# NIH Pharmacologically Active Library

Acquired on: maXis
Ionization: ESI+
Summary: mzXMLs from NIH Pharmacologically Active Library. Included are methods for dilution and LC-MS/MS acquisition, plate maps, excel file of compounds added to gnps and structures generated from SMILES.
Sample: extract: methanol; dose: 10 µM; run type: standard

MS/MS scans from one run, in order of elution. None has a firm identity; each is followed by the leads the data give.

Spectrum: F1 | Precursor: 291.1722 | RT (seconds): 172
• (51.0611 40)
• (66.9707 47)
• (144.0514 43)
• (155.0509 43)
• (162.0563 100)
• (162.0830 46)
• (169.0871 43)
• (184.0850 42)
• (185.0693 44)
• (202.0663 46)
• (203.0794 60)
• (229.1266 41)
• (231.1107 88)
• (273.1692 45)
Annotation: The ion is C16H23N2O3+. This scan alone may not settle the call. Much of the strong signal is not assigned to this ion.

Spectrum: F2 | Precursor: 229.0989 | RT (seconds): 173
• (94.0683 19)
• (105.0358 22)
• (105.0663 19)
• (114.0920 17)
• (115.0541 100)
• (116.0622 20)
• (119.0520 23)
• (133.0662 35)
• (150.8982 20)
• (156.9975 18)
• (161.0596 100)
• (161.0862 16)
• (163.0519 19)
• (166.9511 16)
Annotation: Tentative composition C13H13N2O2+.

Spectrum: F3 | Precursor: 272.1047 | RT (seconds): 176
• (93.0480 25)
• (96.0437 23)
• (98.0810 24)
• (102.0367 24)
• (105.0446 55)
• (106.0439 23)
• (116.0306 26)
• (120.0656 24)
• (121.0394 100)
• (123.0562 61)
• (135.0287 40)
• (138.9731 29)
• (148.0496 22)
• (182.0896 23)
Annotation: Tentatively Ftivazide, COc1cc(C=NNC(=O)c2ccncc2)ccc1O (C14H13N3O3, [M+H]+).

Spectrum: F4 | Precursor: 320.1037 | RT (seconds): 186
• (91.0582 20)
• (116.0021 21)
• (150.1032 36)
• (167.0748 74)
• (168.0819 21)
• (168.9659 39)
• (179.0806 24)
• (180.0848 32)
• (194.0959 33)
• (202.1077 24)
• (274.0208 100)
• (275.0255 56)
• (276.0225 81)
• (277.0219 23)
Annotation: Tentative composition C13H15ClN7O+. This scan alone may not settle the call. Much of the strong signal is not assigned to this ion.

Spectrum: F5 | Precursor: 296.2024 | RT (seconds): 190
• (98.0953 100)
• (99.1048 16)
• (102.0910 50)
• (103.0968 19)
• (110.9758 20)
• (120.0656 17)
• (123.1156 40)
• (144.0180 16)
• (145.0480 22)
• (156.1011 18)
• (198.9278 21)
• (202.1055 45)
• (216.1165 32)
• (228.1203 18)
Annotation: Tentative composition C20H26NO+. Much of the strong signal is not assigned to this ion.

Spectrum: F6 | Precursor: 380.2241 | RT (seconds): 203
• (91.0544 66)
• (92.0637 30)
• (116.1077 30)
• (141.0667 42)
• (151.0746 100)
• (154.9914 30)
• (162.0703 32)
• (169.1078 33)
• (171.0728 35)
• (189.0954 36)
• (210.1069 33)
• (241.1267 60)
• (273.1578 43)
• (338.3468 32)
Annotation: Tentatively donepezil, COc1cc2c(cc1OC)C(=O)C(CC1CCN(Cc3ccccc3)CC1)C2 (C24H29NO3, [M+H]+). Much of the strong signal is not assigned to this ion.

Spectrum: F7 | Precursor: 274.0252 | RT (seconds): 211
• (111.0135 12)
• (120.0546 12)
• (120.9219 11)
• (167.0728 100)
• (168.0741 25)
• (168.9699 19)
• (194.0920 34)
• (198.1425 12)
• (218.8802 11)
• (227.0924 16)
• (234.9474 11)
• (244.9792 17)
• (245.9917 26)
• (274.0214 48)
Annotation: The ion is C10H5ClN7O+. May be an in-source fragment. Much of the strong signal is not assigned to this ion.

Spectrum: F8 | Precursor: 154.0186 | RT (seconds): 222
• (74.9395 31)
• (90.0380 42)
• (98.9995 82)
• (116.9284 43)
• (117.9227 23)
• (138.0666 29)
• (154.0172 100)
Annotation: Tentative composition C6H5ClN3+. This scan alone may not settle the call.

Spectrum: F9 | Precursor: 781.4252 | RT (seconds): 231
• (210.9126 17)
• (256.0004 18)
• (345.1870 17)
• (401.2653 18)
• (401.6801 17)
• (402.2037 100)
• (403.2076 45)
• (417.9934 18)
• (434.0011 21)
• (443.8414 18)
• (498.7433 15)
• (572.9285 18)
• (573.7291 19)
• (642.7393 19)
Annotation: The ion is C48H58N2NaO6+. This ion alone may not settle the call. Much of the strong signal is not assigned to this ion.

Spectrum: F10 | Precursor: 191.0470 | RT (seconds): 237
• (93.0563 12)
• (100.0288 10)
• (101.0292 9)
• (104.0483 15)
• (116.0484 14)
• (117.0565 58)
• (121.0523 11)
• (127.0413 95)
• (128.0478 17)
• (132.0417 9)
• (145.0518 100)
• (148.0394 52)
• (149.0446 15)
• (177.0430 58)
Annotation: Tentative composition C9H7N2O3+.

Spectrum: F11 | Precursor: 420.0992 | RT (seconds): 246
• (45.0511 7)
• (105.0726 7) C5H10FO+
• (107.8634 8)
• (118.0286 8)
• (123.0247 67) C7H4FO+
• (124.0271 14)
• (156.8181 8)
• (159.1269 8)
• (165.0712 100)
• (166.0734 23)
• (206.0970 10)
• (233.9357 8)
• (390.1641 9)
• (402.0846 11) C21H22BrFNO+
Annotation: Tentatively Bromperidol, O=C(CCCN1CCC(O)(c2ccc(Br)cc2)CC1)c1ccc(F)cc1 (C21H23BrFNO2, [M+H]+). Class: Organooxygen compounds.
Chance of each structure for C21H23BrFNO2 [M+H]+: 0.58 Bromperidol, O=C(CCCN1CCC(O)(c2ccc(Br)cc2)CC1)c1ccc(F)cc1 | 0.42 something else

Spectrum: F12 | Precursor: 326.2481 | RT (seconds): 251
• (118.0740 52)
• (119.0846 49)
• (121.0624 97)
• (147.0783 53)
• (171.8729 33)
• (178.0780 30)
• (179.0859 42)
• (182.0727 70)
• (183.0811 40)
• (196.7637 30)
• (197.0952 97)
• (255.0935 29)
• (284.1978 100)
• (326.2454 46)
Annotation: Tentatively tolterodine, Cc1ccc(O)c(C(CCN(C(C)C)C(C)C)c2ccccc2)c1 (C22H31NO, [M+H]+). Much of the strong signal is not assigned to this ion.

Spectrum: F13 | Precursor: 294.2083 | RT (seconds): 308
• (94.0394 9)
• (104.1282 9)
• (107.0568 13)
• (122.0034 10)
• (122.0363 38)
• (126.9932 9)
• (137.0070 10)
• (137.0604 100) C8H9O2+
• (138.0616 13)
• (140.9156 10)
• (156.0042 9)
• (160.1379 11)
• (189.1121 8)
• (221.1684 9)
Annotation: C17H28NO3+; most likely C17H27NO3 as [M+H]+. No structure assigned. Class: Phenols.
Chance of each structure: 0.10 Nonivamide, CCCCCCCCC(=O)NCc1ccc(O)c(OC)c1 as [M+H]+ | 0.06 Nordihydrocapsaicin, COc1cc(CNC(=O)CCCCCC(C)C)ccc1O as [M+H]+ | 0.04 shogaol, CCCCCC=CC(=O)CCc1ccc(O)c(OC)c1 as [M+NH4]+ | 0.80 something else

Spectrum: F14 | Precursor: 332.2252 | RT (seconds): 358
• (53.9306 10)
• (91.0545 13) C7H7+
• (229.1450 15)
• (242.1483 12)
• (243.1667 11)
• (244.1659 18)
• (258.1496 18) C16H20NO2+
• (258.1772 11)
• (270.1866 30) C18H24NO+
• (271.1911 32)
• (286.2135 54) C19H28NO+
• (314.2104 100) C20H28NO2+
• (315.2100 20)
• (332.2227 23) C20H30NO3+ (precursor)
Annotation: Tentative composition C20H30NO3+.

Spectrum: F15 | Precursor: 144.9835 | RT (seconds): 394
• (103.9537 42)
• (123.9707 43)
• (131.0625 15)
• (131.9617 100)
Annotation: Likely inorganic or metal-containing ion. This scan alone may not settle the call.

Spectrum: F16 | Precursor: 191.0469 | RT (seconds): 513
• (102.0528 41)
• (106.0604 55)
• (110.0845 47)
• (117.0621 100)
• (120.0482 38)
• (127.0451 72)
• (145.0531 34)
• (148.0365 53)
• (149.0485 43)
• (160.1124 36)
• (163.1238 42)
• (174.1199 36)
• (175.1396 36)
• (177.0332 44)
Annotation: Tentative composition C9H7N2O3+. Much of the strong signal is not assigned to this ion.
